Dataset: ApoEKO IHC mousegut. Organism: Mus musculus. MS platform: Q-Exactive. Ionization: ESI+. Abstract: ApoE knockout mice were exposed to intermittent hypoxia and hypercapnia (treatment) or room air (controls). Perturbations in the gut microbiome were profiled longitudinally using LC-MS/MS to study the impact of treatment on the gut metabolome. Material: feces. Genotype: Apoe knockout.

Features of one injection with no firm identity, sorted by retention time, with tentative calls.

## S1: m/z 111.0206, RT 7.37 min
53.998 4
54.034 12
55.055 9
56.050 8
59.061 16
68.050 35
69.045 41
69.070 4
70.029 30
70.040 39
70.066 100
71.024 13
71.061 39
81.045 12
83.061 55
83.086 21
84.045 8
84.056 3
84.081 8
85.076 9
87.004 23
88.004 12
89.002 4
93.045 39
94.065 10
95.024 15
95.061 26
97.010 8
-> Low-mass fragments fit 95.024 C4H3N2O+, 71.024 C2H3N2O+.

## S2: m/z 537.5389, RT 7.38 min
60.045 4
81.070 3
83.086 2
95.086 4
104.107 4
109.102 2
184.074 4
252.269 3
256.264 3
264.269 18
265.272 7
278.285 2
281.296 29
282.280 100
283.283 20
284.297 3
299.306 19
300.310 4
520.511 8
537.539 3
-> Tentatively N-[2-(hexadecanoylamino)ethyl]hexadecanamide, CCCCCCCCCCCCCCCC(=O)NCCNC(=O)CCCCCCCCCCCCCCC or a related isomer (C34H68N2O2, [M+H]+). Class: Fatty Acyls. (p = 0.64).
Assigned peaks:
- 95.086: C7H11+
- 264.269: C18H34N+
- 281.296: C18H37N2+
- 282.280: C18H36NO+
- 299.306: C18H39N2O+
- 520.511: C34H66NO2+
- 537.539: C34H69N2O2+ precursor
Chance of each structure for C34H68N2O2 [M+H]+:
- N-[2-(hexadecanoylamino)ethyl]hexadecanamide, CCCCCCCCCCCCCCCC(=O)NCCNC(=O)CCCCCCCCCCCCCCC: 64%
- other: 36%

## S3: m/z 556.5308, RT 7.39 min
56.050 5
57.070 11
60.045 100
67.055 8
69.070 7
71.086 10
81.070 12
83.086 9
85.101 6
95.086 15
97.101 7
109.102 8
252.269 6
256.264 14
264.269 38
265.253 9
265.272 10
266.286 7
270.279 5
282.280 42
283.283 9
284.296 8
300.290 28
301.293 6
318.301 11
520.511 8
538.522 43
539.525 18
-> Likely the lipid Cer 34:0;O3 (C34H69NO4, [M+H]+). (p = 0.71).
Assigned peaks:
- 56.050: C3H6N+
- 57.070: C4H9+
- 60.045: C2H6NO+
- 67.055: C5H7+
- 69.070: C5H9+
- 71.086: C5H11+
- 81.070: C6H9+
- 83.086: C6H11+
- 85.101: C6H13+
- 95.086: C7H11+
- 97.101: C7H13+
- 109.102: C8H13+
- 252.269: C17H34N+
- 256.264: C16H34NO+
- 264.269: C18H34N+
- 265.253: C18H33O+
- 266.286: C18H36N+
- 270.279: C17H36NO+
- 282.280: C18H36NO+
- 284.296: C18H38NO+
- 300.290: C18H38NO2+
- 318.301: C18H40NO3+
- 520.511: C34H66NO2+
- 538.522: C34H68NO3+

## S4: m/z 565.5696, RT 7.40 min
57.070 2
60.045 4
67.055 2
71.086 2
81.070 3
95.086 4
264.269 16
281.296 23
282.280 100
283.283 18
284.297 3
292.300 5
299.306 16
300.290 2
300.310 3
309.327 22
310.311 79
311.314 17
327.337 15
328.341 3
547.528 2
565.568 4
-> Likely N-[2-(hexadecanoylamino)ethyl]octadecanamide, CCCCCCCCCCCCCCCCCC(=O)NCCNC(=O)CCCCCCCCCCCCCCC or a close isomer (C36H72N2O2, [M+H]+). (p = 0.72).
Assigned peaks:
- 95.086: C7H11+
- 264.269: C18H34N+
- 281.296: C18H37N2+
- 282.280: C18H36NO+
- 292.300: C20H38N+
- 299.306: C18H39N2O+
- 309.327: C20H41N2+
- 310.311: C20H40NO+
- 327.337: C20H43N2O+
- 565.568: C36H73N2O2+ precursor
Chance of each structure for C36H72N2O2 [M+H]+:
- N-[2-(hexadecanoylamino)ethyl]octadecanamide, CCCCCCCCCCCCCCCCCC(=O)NCCNC(=O)CCCCCCCCCCCCCCC: 72%
- other: 28%

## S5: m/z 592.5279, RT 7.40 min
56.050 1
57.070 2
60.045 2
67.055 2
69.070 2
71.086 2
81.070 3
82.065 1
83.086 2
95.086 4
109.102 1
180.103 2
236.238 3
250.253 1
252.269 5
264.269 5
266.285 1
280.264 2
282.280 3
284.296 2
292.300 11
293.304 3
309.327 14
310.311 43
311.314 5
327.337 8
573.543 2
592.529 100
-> Likely the lipid Cer 35:0;O3 (C35H71NO4, [M+Na]+). This ion alone may not settle the call. (p = 0.88).
Assigned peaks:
- 67.055: C5H7+
- 69.070: C5H9+
- 71.086: C5H11+
- 81.070: C6H9+
- 95.086: C7H11+
- 236.238: C16H30N+
- 252.269: C17H34N+
- 264.269: C18H34N+
- 282.280: C18H36NO+
- 284.296: C18H38NO+
- 292.300: C20H38N+
- 310.311: C20H40NO+
- 592.529: C35H71NNaO4+ precursor

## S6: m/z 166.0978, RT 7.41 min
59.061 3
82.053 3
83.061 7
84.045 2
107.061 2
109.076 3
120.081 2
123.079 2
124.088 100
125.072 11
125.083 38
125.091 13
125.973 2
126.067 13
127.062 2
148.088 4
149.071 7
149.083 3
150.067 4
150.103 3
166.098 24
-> C8H12N3O+; most likely C8H11N3O as [M+H]+. No structure assigned. (p = 0.89).
Assigned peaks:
- 83.061: C4H7N2+
- 124.088: C6H10N3+
- 125.072: C6H9N2O+
- 126.067: C5H8N3O+
- 149.071: C8H9N2O+
- 150.067: C7H8N3O+
- 166.098: C8H12N3O+ precursor
Chance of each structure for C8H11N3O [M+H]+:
- N-(2,5-dimethylpyrimidin-4-yl)acetamide, CC(=O)Nc1nc(C)ncc1C (in silico): 9%
- CC(=O)Nc1cnc(C)nc1C (in silico): 4%
- CC(=O)Nc1nc(C)cnc1C (in silico): 4%
- other: 83%

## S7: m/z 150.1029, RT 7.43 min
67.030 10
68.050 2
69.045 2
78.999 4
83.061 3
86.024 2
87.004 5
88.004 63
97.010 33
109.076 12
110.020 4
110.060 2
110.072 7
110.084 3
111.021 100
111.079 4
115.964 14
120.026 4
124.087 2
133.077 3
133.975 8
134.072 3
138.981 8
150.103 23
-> Ion formula probably C8H12N3+. This spectrum alone may not be enough to confirm it. Much of the strong signal is not assigned to this ion.

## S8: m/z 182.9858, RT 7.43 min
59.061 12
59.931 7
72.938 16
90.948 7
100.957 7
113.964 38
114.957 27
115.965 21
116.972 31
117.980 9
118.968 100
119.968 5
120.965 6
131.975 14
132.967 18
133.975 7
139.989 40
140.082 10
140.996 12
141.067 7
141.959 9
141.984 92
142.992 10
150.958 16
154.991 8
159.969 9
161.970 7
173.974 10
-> Reads as inorganic or metal-containing ion. (p = 0.80)

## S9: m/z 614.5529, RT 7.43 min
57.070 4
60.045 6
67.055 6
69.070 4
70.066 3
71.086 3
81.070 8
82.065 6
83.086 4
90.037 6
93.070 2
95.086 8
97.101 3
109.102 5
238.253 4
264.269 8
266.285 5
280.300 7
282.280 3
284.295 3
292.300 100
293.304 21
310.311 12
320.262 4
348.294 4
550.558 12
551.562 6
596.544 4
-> Ranked ion formulas (unconfirmed): C40H72NO3+ (score 0.78, explains 77%). Top candidate: [M+H]+ of C40H71NO3. If C40H72NO3+: fragments: 310.311 C20H40NO+, 292.300 C20H38N+, 280.300 C19H38N+, 266.285 C18H36N+, 264.269 C18H34N+, 109.102 C8H13+, 95.086 C7H11+, 83.086 C6H11+, 82.065 C5H8N+, 81.070 C6H9+, 67.055 C5H7+, 60.045 C2H6NO+.

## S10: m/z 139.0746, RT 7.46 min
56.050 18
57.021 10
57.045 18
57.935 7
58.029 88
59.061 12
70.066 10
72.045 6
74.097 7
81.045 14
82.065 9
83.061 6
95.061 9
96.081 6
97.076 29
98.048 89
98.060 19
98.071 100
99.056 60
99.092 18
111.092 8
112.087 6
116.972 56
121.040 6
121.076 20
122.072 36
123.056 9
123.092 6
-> Low-mass fragments fit 123.056 C6H7N2O+, 122.072 C6H8N3+, 99.056 C4H7N2O+, 98.071 C4H8N3+, 98.060 C5H8NO+, 97.076 C5H9N2+, 95.061 C5H7N2+, 83.061 C4H7N2+, 82.065 C5H8N+, 81.045 C4H5N2+, 74.097 C4H12N+, 72.045 C3H6NO+, 70.066 C4H8N+, 59.061 C2H7N2+.

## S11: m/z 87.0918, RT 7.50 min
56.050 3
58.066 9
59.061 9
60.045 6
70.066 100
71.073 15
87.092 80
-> Tentatively Piperazine, C1CNCCN1 (C4H10N2, [M+H]+). (p = 0.70).
Assigned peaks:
- 58.066: C3H8N+
- 59.061: C2H7N2+
- 70.066: C4H8N+
- 87.092: C4H11N2+ precursor
Chance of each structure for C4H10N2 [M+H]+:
- Piperazine, C1CNCCN1: 70%
- pyrrolidin-3-amine, NC1CCNC1: 4%
- other: 26%

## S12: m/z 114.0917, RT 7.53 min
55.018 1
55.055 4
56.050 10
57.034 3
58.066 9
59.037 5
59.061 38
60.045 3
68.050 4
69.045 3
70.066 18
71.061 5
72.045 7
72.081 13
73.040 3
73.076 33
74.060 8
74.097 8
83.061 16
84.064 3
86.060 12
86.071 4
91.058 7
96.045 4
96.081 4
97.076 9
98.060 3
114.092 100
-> C6H12NO+; most likely C6H11NO as [M+H]+. No structure assigned.

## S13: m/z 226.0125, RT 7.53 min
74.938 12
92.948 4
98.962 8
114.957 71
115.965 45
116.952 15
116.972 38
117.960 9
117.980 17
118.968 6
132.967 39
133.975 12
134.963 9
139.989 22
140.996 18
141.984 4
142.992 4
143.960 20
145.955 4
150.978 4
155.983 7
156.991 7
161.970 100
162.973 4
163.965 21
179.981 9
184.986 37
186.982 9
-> Reads as inorganic or metal-containing ion. (p = 0.80)

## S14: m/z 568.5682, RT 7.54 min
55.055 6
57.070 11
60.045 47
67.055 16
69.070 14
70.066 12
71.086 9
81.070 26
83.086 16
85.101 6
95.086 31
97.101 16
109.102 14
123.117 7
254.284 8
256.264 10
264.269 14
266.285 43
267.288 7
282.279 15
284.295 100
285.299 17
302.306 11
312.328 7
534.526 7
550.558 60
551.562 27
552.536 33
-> Likely the lipid Cer 36:0;O2 (C36H73NO3, [M+H]+). (p = 0.79).
Assigned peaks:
- 55.055: C4H7+
- 57.070: C4H9+
- 60.045: C2H6NO+
- 67.055: C5H7+
- 69.070: C5H9+
- 70.066: C4H8N+
- 71.086: C5H11+
- 81.070: C6H9+
- 83.086: C6H11+
- 85.101: C6H13+
- 95.086: C7H11+
- 97.101: C7H13+
- 109.102: C8H13+
- 123.117: C9H15+
- 254.284: C17H36N+
- 256.264: C16H34NO+
- 264.269: C18H34N+
- 266.285: C18H36N+
- 282.279: C18H36NO+
- 284.295: C18H38NO+
- 302.306: C18H40NO2+
- 312.328: C20H42NO+
- 534.526: C35H68NO2+
- 550.558: C36H72NO2+
- 552.536: C35H70NO3+

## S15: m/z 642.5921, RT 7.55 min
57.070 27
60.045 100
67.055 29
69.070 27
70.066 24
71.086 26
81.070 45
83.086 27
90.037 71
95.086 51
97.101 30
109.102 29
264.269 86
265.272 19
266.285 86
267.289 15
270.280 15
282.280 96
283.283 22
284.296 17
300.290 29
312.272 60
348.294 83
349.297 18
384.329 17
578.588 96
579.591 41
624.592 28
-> Low-mass fragments fit 109.102 C8H13+, 97.101 C7H13+, 95.086 C7H11+, 83.086 C6H11+, 81.070 C6H9+, 71.086 C5H11+, 70.066 C4H8N+, 69.070 C5H9+, 67.055 C5H7+, 60.045 C2H6NO+, 57.070 C4H9+.

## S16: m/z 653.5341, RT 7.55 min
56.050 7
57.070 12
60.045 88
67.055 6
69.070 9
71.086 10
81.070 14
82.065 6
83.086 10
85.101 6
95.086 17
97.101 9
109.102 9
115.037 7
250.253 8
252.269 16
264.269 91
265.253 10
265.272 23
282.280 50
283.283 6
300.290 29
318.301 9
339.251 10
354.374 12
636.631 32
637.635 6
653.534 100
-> Low-mass fragments fit 109.102 C8H13+, 97.101 C7H13+, 95.086 C7H11+, 85.101 C6H13+, 83.086 C6H11+, 82.065 C5H8N+, 81.070 C6H9+, 71.086 C5H11+, 69.070 C5H9+, 67.055 C5H7+, 60.045 C2H6NO+, 57.070 C4H9+, 56.050 C3H6N+.

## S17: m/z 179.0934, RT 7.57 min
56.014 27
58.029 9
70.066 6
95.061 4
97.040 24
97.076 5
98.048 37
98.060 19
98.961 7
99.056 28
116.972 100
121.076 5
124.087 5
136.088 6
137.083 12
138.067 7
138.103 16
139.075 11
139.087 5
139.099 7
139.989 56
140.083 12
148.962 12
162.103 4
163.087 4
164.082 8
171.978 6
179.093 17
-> Ion formula probably C8H11N4O+. This ion alone may not settle the call.

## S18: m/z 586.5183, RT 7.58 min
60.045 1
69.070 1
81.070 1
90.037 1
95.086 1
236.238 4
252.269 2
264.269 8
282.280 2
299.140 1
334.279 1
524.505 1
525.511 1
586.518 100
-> Tentatively the lipid Cer 36:2;O2 (C36H69NO3, [M+Na]+). (p = 0.52).
Assigned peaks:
- 60.045: C2H6NO+
- 69.070: C5H9+
- 81.070: C6H9+
- 95.086: C7H11+
- 236.238: C16H30N+
- 252.269: C17H34N+
- 264.269: C18H34N+
- 282.280: C18H36NO+
- 524.505: C33H66NO3+
- 586.518: C36H69NNaO3+ precursor

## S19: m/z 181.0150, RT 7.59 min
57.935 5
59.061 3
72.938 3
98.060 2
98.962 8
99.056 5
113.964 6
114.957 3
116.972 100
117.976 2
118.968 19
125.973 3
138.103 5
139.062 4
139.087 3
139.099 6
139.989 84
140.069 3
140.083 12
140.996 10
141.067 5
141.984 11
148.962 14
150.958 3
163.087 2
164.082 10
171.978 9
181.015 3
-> Reads as inorganic or metal-containing ion. (p = 0.80)
